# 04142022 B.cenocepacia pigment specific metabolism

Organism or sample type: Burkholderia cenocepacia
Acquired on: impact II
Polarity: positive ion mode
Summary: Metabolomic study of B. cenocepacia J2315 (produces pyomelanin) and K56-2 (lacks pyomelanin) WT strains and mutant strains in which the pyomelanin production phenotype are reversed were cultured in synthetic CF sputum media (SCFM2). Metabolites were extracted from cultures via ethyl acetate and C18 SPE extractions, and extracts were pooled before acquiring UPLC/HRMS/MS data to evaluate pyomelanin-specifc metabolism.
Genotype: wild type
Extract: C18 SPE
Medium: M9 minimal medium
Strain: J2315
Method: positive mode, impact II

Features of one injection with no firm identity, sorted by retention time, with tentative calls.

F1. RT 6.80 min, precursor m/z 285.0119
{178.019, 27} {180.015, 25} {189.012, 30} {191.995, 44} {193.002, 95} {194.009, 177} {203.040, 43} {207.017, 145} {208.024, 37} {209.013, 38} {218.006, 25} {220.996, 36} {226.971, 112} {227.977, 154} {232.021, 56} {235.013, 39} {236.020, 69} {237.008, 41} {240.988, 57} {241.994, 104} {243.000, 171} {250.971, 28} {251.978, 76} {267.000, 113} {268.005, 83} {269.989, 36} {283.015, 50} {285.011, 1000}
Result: Precursor loses C2H2O to 243.000, CH4S to 237.008, CH2O2 + H2O to 220.996. No formula scored well. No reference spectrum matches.

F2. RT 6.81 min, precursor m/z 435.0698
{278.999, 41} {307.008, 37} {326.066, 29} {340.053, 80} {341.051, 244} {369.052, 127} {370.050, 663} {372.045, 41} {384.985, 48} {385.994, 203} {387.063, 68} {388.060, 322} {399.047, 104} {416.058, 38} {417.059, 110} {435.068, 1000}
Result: Precursor loses H2O to 417.059, 2 H2O to 399.047. No formula scored well. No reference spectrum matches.

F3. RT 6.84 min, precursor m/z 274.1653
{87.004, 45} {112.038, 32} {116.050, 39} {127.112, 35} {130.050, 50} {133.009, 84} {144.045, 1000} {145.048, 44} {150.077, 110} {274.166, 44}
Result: C13H24NO5+; most likely C13H23NO5 as [M+H]+. No structure assigned. A better scan would help confirm this. Confidence 0.90.
Assigned peaks: 130.050 = C5H8NO3+; 144.045 = C9H6NO+; 150.077 = C5H12NO4+; 274.166 = precursor

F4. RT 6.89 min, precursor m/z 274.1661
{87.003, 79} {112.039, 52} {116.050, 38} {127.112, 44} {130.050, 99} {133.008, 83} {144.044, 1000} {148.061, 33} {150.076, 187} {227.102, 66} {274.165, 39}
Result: Ion formula probably C13H24NO5+. A better scan would help confirm this. Confidence 0.72.
Assigned peaks: 112.039 = C5H6NO2+; 127.112 = C8H15O+; 130.050 = C5H8NO3+; 144.044 = C9H6NO+; 150.076 = C5H12NO4+; 274.165 = precursor
Possible structures for C13H23NO5 [M+H]+ (probability): Glu-C8:0, CCCCCCCC(=O)NC(CCC(=O)O)C(=O)O (17%); other (83%)

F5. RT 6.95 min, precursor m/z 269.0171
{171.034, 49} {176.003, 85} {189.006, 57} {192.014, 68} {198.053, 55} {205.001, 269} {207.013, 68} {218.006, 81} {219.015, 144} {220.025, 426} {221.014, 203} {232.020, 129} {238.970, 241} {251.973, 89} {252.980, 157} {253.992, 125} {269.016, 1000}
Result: Precursor loses CH4S to 221.014, CH2O2 + H2O to 205.001. No formula scored well. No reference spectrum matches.

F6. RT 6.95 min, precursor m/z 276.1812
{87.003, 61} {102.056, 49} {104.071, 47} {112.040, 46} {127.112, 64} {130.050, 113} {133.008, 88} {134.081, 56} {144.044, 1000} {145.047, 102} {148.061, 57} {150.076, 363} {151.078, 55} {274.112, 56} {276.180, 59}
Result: Small ions: 134.081 C5H12NO3+, 130.050 C5H8NO3+. No formula scored well. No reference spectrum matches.

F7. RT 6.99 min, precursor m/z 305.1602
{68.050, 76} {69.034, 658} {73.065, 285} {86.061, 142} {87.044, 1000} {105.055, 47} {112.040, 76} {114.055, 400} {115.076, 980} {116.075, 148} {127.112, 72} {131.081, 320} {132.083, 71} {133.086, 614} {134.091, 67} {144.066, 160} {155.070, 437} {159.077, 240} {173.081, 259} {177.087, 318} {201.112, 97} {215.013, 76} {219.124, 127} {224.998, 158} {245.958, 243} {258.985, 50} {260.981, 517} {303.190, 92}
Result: [M+H]+ of C14H24O7; best candidate, uncertain: CCOC(=O)CC(C)OC(=O)CC(C)OC(=O)CC(C)O. Confidence 0.60.
Assigned peaks: 69.034 = C4H5O+; 73.065 = C4H9O+; 87.044 = C4H7O2+; 105.055 = C4H9O3+; 115.076 = C6H11O2+; 127.112 = C8H15O+; 133.086 = C6H13O3+; 155.070 = C8H11O3+; 173.081 = C8H13O4+; 201.112 = C10H17O4+; 219.124 = C10H19O5+ (loss of C4H6O2)
Possible structures for C14H24O7 [M+H]+ (probability): CCOC(=O)CC(C)OC(=O)CC(C)OC(=O)CC(C)O (60%); other (40%)

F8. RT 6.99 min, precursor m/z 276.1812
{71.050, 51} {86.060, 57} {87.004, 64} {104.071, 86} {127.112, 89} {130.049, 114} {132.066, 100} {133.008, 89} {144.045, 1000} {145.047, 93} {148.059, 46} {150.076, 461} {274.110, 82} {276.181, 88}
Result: Small ions: 132.066 C5H10NO3+, 130.049 C5H8NO3+, 127.112 C8H15O+, 104.071 C4H10NO2+, 86.060 C4H8NO+, 71.050 C4H7O+. No formula scored well. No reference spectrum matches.

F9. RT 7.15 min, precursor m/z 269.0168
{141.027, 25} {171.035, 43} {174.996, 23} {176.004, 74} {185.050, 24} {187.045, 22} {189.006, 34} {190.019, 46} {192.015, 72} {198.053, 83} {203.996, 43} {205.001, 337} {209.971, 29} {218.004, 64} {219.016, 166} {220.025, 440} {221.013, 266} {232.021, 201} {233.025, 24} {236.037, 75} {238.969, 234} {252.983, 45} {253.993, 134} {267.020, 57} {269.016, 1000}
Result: Precursor loses CH4S to 221.013, CH2O2 + H2O to 205.001. No formula scored well. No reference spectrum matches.

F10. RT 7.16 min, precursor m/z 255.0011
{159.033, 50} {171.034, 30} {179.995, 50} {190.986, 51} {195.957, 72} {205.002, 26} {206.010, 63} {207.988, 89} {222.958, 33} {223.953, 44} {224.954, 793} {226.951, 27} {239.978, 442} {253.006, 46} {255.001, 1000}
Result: Reads as inorganic or metal-containing ion. Confidence 0.80.

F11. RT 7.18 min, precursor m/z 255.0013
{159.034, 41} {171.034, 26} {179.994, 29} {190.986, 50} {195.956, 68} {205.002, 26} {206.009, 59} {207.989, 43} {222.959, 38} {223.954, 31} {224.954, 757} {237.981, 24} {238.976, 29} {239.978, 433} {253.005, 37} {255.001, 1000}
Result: Reads as inorganic or metal-containing ion. Confidence 0.80.

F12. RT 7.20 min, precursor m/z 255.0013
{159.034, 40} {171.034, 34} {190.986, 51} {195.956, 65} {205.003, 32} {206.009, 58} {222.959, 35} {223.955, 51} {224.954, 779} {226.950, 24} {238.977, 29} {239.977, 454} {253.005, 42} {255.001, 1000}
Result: Reads as inorganic or metal-containing ion. Confidence 0.80.

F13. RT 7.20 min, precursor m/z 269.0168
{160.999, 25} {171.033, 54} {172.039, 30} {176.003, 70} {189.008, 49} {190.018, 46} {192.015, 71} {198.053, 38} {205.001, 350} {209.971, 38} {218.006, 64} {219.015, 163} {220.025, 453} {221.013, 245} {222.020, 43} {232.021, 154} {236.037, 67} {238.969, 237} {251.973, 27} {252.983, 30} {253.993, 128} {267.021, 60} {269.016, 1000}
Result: Precursor loses CH4S to 221.013, CH2O2 + H2O to 205.001. No formula scored well. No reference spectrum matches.

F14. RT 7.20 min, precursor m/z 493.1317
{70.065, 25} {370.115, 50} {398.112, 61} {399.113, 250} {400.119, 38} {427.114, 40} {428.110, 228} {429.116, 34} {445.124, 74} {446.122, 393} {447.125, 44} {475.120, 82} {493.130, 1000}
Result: Precursor loses H2O to 475.120. Small ions: 70.065 C4H8N+. No formula scored well. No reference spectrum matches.

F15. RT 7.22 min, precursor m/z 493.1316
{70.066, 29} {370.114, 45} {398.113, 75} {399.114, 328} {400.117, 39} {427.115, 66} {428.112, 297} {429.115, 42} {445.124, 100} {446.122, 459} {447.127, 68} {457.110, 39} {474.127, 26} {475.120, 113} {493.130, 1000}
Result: Precursor loses H2O to 475.120. Small ions: 70.066 C4H8N+. Tentative formulas, best first: C22H20F3N4O6+ (score 0.09, explains 89%). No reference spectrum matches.

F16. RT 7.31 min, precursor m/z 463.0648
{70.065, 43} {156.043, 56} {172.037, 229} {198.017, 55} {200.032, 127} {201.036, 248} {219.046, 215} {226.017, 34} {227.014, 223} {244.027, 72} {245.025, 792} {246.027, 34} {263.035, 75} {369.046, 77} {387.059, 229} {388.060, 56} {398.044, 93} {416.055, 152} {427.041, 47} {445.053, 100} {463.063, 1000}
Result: Small ions: 70.065 C4H8N+. Tentative formulas, best first: C23H10F3N4O4+ (score 0.27, explains 94%). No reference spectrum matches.

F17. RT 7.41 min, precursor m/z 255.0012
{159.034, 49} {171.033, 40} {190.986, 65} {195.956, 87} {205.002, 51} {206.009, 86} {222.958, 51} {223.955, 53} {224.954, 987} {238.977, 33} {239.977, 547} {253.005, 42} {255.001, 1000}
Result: Reads as inorganic or metal-containing ion. Confidence 0.80.

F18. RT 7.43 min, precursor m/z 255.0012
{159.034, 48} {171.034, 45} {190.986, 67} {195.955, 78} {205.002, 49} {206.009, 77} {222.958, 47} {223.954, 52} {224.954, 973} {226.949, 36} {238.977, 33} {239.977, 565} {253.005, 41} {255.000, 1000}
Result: Reads as inorganic or metal-containing ion. Confidence 0.80.

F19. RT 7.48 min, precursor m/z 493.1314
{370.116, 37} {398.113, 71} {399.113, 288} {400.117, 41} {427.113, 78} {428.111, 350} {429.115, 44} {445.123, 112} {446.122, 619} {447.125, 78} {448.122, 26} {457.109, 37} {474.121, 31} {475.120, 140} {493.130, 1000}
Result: Precursor loses H2O to 475.120. Tentative formulas, best first: C22H20F3N4O6+ (score 0.16, explains 87%). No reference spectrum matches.
